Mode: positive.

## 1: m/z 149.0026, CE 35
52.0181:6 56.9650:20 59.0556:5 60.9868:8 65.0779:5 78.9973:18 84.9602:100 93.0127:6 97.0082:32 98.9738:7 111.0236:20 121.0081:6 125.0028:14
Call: Probably not a sample metabolite as such: calcium adduct ion, CaC5H5N2O+. (p = 0.70) The spectrum may be mixed. Retention time: 2.0 min.

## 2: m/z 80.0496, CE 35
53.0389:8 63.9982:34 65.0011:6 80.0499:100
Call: The ion is C5H6N+. This scan alone may not settle the call. Retention time: 2.0 min.

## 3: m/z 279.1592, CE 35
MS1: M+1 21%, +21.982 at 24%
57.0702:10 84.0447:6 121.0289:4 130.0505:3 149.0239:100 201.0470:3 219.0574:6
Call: Likely Dibutyl phthalate, CCCCOC(=O)c1ccccc1C(=O)OCCCC or a close isomer (C16H22O4, [M+H]+). This scan alone may not settle the call. (p = 0.74). Retention time: 2.0 min.
Peak formulas, by exact mass: 57.0702 = C4H9+ | 149.0239 = C8H5O3+ loss of C8H18O
Structure candidates for C16H22O4 [M+H]+, most likely first: Dibutyl phthalate, CCCCOC(=O)c1ccccc1C(=O)OCCCC: 0.74 | Diisobutyl phthalate, CC(C)COC(=O)c1ccccc1C(=O)OCC(C)C: 0.05 | none of these: 0.21

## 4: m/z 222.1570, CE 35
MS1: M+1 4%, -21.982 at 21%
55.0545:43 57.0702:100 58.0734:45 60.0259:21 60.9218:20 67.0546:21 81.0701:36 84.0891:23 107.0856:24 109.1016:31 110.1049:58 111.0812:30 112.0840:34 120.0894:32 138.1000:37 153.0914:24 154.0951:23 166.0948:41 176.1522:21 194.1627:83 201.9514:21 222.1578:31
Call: The ion is C14H21O2+. What was isolated is the M+1 isotope of that ion. Retention time: 2.0 min.

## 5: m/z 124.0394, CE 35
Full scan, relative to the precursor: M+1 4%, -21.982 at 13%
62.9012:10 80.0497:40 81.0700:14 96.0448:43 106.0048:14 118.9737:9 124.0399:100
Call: Likely nicotinic acid, O=C(O)c1cccnc1 (C6H5NO2, [M+H]+). Class: Pyridines and derivatives. (p = 0.71). Retention time: 2.0 min.
Peak formulas, by exact mass: 80.0497 = C5H6N+ loss of CO2 | 96.0448 = C5H6NO+ loss of CO | 124.0399 = C6H6NO2+ (precursor)
Structure candidates for C6H5NO2 [M+H]+, most likely first: nicotinic acid, O=C(O)c1cccnc1: 0.71 | Isonicotinic acid, O=C(O)c1ccncc1: 0.07 | 1,4-dihydrofuro[3,4-b]pyrrol-6-one, O=C1OCc2cc[nH]c21: 0.03 | none of these: 0.19

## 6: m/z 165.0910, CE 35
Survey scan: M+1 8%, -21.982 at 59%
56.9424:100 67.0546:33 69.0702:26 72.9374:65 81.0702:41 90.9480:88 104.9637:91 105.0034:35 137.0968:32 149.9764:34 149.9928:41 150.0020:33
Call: Tentative composition C10H13O2+. Much of the strong signal is not assigned to this ion. Retention time: 2.0 min.

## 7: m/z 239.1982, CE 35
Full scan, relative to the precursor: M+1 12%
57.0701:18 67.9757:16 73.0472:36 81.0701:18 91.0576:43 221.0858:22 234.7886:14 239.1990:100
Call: Likely siloxane background ion. (p = 0.95). Retention time: 2.0 min.

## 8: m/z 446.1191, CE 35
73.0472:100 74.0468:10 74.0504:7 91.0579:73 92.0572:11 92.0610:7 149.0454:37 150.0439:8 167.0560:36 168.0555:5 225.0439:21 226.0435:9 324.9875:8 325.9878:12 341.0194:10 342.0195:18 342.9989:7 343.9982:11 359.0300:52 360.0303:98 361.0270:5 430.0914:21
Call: Likely siloxane background ion. (p = 0.95). Retention time: 2.0 min.

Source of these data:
Organism: Vibrio cholerae
Acquired on: Thermo Fusion Orbitrap
Strain: N16961 background
Material: bacterial cells
Method: rp pos
Run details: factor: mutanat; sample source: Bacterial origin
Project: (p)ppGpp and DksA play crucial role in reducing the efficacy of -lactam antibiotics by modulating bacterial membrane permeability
